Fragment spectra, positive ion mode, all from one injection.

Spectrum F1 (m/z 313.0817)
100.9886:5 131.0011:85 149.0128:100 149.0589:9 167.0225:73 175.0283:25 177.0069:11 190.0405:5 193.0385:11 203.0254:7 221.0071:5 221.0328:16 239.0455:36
Reads as metal adduct ion. (p = 0.83). Observed at 7 s.

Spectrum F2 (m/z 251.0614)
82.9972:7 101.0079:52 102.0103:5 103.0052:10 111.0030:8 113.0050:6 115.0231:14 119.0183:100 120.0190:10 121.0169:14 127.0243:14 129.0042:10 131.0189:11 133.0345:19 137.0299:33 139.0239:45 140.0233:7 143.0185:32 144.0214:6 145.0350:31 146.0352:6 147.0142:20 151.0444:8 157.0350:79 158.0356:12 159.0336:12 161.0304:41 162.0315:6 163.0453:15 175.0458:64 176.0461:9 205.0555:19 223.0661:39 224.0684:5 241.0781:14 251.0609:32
Precursor loses CO to 223.0661, CH2O2 to 205.0555, C5H8O4 to 119.0183. Formula: undetermined. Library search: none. Observed at 14 s.

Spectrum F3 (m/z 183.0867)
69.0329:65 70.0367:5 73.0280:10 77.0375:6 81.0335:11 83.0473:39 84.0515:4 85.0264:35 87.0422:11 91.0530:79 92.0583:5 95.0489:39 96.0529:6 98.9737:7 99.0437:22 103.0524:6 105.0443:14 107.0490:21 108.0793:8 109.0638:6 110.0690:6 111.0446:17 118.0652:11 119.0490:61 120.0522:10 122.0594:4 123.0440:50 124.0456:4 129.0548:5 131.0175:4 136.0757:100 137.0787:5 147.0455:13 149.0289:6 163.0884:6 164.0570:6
Ion formula C6H15O6+; adduct and structure open. Much of the strong signal is not assigned to this ion. Observed at 20 s.

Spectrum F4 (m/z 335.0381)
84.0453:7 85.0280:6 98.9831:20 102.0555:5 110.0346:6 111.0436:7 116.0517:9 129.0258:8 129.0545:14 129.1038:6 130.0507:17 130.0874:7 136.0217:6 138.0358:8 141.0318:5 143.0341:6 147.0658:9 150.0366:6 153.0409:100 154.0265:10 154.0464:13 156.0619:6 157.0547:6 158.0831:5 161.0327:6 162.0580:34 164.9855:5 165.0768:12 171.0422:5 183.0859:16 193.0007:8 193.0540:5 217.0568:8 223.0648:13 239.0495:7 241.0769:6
By mass alone: 143.0341 C6H7O4+, 129.0545 C6H9O3+, 111.0436 C6H7O2+, 110.0346 C4H4N3O+, 85.0280 C4H5O2+. Formula: undetermined. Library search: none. Observed at 21 s.

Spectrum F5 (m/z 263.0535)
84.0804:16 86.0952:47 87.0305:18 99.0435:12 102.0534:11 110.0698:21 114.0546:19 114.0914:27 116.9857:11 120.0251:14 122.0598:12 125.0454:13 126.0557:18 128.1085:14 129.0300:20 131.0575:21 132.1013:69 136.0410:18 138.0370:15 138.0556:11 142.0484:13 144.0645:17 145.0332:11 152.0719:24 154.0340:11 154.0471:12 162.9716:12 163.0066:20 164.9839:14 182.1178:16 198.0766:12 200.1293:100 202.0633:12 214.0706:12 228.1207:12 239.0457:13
By mass alone: 114.0914 C6H12NO+, 114.0546 C5H8NO2+, 99.0435 C5H7O2+, 84.0804 C5H10N+. Possible markers: 84.0804 (lysine or pipecolate immonium). Formula: undetermined. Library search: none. Observed at 22 s.

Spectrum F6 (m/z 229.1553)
70.0640:14 84.0801:4 96.0789:5 114.0551:9[C5H8NO2+] 114.0915:3 124.0758:6[C7H10NO+] 142.0861:100[C7H12NO2+ (C4H9NO lost)] 143.0895:6 170.0809:4 182.0266:3 229.1554:81[C11H21N2O3+ (precursor)]
[M]+ of C11H21N2O3; best candidate, uncertain: Tmap, CC(C(=O)N1CCCC1C(=O)[O-])[N+](C)(C)C. A better scan would help confirm this. (p = 0.60). Observed at 23 s.
Structure candidates for C11H20N2O3 [M]+, most likely first: Tmap, CC(C(=O)N1CCCC1C(=O)[O-])[N+](C)(C)C (0.60); none of these (0.40)

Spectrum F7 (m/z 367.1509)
85.0285:3 132.0816:4[C9H10N+] 144.0816:12[C10H10N+] 146.0601:37[C9H8NO+] 147.0560:4 149.0104:3 156.0816:3 157.0851:3 159.0930:4 160.0742:3 178.0487:4 184.0784:5 188.0710:100[C11H10NO2+] 189.0746:11 202.0871:5 205.0653:3 205.0988:8 206.0442:8[C10H8NO4+] 230.0812:49[C13H12NO3+] 231.0837:7 247.1071:4[C13H15N2O3+] 350.1267:11
Tentatively 1-beta-D-Glucopyranosyl-L-tryptophan, NC(Cc1cn(C2OC(CO)C(O)C(O)C2O)c2ccccc12)C(=O)O or a related isomer (C17H22N2O7, [M+H]+). (p = 0.61). Observed at 33 s.
Structure candidates for C17H22N2O7 [M+H]+, most likely first: Tryptophan 2-C-mannoside, NC(Cc1c(C2OC(CO)C(O)C(O)C2O)[nH]c2ccccc12)C(=O)O (0.29); 1-beta-D-Glucopyranosyl-L-tryptophan, NC(Cc1cn(C2OC(CO)C(O)C(O)C2O)c2ccccc12)C(=O)O (0.09); NC(Cc1c[nH]c2ccccc12)C(=O)OC1C(O)OC(CO)C(O)C1O (0.04); none of these (0.58)

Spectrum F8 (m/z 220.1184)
70.0288:15[C3H4NO+] 70.0634:5 72.0435:5[C3H6NO+] 84.0807:6[C5H10N+] 85.0631:10 86.0973:13[C5H12N+] 90.0550:31[C3H8NO2+] 95.0492:24[C6H7O+] 96.0800:20[C6H10N+] 98.0228:68[C4H4NO2+] 98.9749:14 103.0554:5 103.0754:10[C5H11O2+] 112.0730:6 113.0598:13[C6H9O2+] 116.0345:13[C4H6NO3+] 116.9875:7 120.0811:8[C8H10N+] 124.0752:100[C7H10NO+ (C2H8O4 lost)] 125.0764:6 130.0646:13[C9H8N+ (H10O5 lost)] 130.9999:14 142.0864:31[C7H12NO2+ (C2H6O3 lost)] 143.0755:11 149.0135:29 156.0833:7 158.0907:12 164.0250:6 166.0871:7[C9H12NO2+ (3 H2O lost)] 167.0233:20 175.1183:7 184.0983:28 190.0449:5 191.0237:5 202.1089:27 220.1204:6
[M+H]+ of C9H17NO5; best candidate, uncertain: pantothenic acid, CC(C)(CO)C(O)C(=O)NCCC(=O)O. (p = 0.64). Observed at 35 s.
Structure candidates for C9H17NO5 [M+H]+, most likely first: pantothenic acid, CC(C)(CO)C(O)C(=O)NCCC(=O)O (0.64); 3-[(3,5-dihydroxy-3-methylpentanoyl)amino]propanoic acid, CC(O)(CCO)CC(=O)NCCC(=O)O (0.08); 3-[(2,4-dihydroxy-4-methylpentanoyl)amino]propanoic acid, CC(C)(O)CC(O)C(=O)NCCC(=O)O (0.04); 3-[(2,5-dihydroxy-4-methylpentanoyl)amino]propanoic acid, CC(CO)CC(O)C(=O)NCCC(=O)O (0.04); none of these (0.20)

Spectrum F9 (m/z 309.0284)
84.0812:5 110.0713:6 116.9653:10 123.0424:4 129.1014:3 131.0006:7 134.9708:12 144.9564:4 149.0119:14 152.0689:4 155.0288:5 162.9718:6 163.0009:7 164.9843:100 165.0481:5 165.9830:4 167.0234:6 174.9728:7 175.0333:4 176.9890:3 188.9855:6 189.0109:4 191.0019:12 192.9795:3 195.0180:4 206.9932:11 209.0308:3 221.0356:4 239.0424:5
Reads as metal adduct ion. (p = 0.59). Observed at 40 s.

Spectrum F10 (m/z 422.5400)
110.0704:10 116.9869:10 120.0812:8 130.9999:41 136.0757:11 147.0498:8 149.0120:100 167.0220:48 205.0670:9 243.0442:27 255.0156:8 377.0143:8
By mass alone: 136.0757 C8H10NO+, 120.0812 C8H10N+. Formula: undetermined. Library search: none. Observed at 46 s.

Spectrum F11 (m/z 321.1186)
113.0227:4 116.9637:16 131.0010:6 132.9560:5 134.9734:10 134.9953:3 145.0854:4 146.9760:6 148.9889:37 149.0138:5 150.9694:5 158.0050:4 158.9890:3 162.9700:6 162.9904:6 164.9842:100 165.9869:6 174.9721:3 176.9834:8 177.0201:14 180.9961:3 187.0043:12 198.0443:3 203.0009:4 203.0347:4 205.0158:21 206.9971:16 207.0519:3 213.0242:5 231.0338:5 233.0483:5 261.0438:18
Ion formula probably C13H21O9+. Another ion of the same compound would help confirm this. Much of the strong signal is not assigned to this ion. Observed at 73 s.

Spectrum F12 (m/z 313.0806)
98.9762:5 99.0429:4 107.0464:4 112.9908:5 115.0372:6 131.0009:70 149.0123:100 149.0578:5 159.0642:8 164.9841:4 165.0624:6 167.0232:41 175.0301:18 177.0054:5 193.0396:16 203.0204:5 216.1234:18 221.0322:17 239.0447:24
Reads as metal adduct ion. (p = 0.83). Observed at 89 s.

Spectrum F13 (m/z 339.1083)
119.0482:17[C8H7O+] 131.0026:5 147.0440:100[C9H7O2+] 148.0472:10 149.0124:4 151.0088:4 169.0173:5
Likely formula C16H18O8 ([M+H]+, ion C16H19O8+). A better scan would help confirm this. (p = 0.78). Observed at 90 s.

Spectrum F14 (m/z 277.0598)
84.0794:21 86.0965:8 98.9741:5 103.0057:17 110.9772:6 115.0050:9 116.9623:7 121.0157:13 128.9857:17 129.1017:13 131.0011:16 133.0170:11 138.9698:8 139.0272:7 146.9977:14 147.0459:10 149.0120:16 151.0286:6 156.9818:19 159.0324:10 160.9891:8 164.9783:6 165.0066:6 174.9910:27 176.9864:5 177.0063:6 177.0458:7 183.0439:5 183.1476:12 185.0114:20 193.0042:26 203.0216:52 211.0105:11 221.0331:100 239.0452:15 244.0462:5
Reads as metal adduct ion. (p = 0.82). Observed at 95 s.

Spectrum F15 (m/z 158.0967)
72.9346:5 84.0146:21 90.0154:9 93.0188:62 100.9893:6 112.0281:12 112.9902:9 115.0532:19[C9H7+ (C2H5N lost)] 117.0573:13[C8H7N+•] 130.0667:11 131.0023:10 131.0681:6 141.0710:5 142.0648:8[C10H8N+ (CH4 lost)] 143.0720:100[C10H9N+•] 144.0765:9 149.0122:11 156.0827:7 158.0975:25[C11H12N+ (precursor)]
Likely formula C11H11N ([M+H]+, ion C11H12N+). A better scan would help confirm this. (p = 0.73). Observed at 113 s.

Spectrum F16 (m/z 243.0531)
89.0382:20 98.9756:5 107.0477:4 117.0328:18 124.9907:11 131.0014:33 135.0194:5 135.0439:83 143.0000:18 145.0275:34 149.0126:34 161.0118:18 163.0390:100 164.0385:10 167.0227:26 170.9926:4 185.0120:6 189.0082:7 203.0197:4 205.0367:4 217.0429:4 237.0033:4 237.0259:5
Likely calcium adduct ion: CaC7H13N3O4+. (p = 0.68). Observed at 119 s.

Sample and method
Sample origin: Malus domestica
MS platform: maXis
This injection: strain: Newtown Pippin; material: apple cider; method: maXis Impact HD, C18, positive; extract: ethanol-water (9:1)
Keywords: apple cider
